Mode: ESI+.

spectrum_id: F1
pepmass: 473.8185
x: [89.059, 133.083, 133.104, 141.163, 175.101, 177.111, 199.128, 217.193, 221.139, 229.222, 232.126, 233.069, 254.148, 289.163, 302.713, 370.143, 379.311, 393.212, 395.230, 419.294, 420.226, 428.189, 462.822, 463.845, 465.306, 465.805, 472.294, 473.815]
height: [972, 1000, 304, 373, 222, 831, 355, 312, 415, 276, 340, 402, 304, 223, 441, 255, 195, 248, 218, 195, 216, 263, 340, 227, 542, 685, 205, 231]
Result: Fragments with one fitting formula: 141.163 C10H21+, 89.059 C4H9O2+. Often a marker: 89.059 (polyethylene glycol unit); isomers are possible. tR 5.9 min.

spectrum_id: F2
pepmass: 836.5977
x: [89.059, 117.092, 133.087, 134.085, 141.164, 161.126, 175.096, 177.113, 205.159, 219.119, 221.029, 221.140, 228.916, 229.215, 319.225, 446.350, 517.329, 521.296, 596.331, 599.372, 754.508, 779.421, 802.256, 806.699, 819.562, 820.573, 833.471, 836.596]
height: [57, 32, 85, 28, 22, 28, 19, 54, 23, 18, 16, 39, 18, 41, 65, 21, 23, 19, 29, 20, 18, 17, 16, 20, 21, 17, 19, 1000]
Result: Fragments with one fitting formula: 141.164 C10H21+, 89.059 C4H9O2+. Often a marker: 89.059 (polyethylene glycol unit); isomers are possible. tR 5.9 min.

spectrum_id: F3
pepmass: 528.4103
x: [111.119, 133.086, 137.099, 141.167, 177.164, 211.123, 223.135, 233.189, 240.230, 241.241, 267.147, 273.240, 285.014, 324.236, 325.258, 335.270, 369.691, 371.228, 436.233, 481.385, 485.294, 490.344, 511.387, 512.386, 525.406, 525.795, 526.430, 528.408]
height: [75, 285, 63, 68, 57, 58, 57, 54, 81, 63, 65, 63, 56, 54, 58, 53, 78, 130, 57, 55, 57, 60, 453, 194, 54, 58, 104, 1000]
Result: Tentative composition C26H58NO9+. tR 6.0 min.

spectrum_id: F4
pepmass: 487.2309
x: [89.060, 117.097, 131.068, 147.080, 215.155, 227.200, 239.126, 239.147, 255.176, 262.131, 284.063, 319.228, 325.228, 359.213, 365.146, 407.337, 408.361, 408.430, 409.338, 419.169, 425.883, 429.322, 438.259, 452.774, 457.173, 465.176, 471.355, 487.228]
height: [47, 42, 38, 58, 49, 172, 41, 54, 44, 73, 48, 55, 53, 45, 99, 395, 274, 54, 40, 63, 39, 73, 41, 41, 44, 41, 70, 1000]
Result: Precursor loses C5H8 to 419.169. Fragments with one fitting formula: 89.060 C4H9O2+. tR 6.2 min.

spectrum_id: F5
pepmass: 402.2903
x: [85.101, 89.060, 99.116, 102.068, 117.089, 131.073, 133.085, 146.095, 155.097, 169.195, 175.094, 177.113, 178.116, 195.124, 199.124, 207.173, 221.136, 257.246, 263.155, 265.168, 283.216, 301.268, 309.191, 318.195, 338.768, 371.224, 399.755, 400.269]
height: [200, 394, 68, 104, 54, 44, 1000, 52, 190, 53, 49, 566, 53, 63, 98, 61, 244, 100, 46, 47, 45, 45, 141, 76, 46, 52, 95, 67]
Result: Fragments with one fitting formula: 169.195 C12H25+, 99.116 C7H15+, 89.060 C4H9O2+, 85.101 C6H13+. Often a marker: 89.060 (polyethylene glycol unit); isomers are possible. tR 6.6 min.

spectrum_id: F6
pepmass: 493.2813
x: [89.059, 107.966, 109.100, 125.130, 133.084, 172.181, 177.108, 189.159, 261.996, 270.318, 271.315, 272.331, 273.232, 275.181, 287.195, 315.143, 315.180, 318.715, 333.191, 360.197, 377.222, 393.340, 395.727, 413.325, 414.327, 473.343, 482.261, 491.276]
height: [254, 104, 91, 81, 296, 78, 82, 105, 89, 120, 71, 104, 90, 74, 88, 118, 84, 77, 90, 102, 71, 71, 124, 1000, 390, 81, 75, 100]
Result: [M+Na]+ of C22H46O8S; a weak lead is CCCCCCCCCCCCCCOCCOCCOCCOCCOS(=O)(=O)O or something close to it. Another ion of the same compound would help confirm this. tR 7.1 min.
Annotated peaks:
  m/z 89.059 C4H9O2+
  m/z 133.084 C6H13O3+
  m/z 315.180 C14H28NaO6+
  m/z 333.191 C14H30NaO7+
  m/z 413.325 C22H46NaO5+ (SO3 lost)

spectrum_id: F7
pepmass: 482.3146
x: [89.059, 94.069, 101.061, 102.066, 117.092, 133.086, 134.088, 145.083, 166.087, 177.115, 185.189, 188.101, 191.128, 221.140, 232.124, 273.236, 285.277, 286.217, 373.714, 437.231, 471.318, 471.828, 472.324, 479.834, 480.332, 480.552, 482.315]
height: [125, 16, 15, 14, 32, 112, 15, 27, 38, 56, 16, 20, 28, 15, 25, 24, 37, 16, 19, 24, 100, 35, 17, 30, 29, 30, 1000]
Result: Fragments with one fitting formula: 101.061 C5H9O2+, 89.059 C4H9O2+. Often a marker: 89.059 (polyethylene glycol unit); isomers are possible. tR 7.2 min.

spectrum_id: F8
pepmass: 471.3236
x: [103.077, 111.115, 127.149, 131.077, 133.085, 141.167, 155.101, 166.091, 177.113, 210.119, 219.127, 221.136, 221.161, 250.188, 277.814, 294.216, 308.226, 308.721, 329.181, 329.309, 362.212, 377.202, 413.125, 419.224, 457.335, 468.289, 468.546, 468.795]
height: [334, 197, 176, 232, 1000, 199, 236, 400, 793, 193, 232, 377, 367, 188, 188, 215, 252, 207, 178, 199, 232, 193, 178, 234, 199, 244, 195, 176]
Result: Fragments with one fitting formula: 127.149 C9H19+, 111.115 C8H15+, 103.077 C5H11O2+. tR 7.2 min.

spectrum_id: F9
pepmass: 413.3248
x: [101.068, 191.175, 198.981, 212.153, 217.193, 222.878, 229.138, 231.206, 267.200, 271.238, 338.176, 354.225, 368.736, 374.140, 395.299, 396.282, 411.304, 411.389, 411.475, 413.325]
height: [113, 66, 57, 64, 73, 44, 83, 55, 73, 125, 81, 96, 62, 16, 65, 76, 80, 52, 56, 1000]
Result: Tentative composition C22H46NaO5+. Another ion of the same compound would help confirm this. tR 7.5 min.

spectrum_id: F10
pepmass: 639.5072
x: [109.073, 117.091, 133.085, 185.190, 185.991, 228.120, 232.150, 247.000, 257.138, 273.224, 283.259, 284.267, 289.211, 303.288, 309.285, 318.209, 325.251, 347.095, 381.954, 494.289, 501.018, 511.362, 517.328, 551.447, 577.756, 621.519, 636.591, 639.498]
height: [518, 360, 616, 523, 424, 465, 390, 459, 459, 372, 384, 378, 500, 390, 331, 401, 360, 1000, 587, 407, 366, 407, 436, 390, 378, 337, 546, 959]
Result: Tentative composition C34H71O10+. Another ion of the same compound would help confirm this. tR 8.0 min.

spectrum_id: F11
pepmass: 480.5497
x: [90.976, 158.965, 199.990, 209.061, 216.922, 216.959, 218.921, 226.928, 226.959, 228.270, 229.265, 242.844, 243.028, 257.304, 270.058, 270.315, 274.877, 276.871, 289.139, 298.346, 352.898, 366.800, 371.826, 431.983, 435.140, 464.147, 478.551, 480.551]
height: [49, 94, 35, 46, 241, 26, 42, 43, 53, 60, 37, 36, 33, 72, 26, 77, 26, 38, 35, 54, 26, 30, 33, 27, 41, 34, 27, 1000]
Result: Tentative composition C33H70N+. tR 9.9 min.

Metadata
Source: Homo sapiens
MS platform: maXis
Preparation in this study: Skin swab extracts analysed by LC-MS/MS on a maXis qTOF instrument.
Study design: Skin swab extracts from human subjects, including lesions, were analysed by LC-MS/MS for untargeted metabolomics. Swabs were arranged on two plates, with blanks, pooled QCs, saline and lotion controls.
Material: skin swab extract
Title: skin swabs
Repository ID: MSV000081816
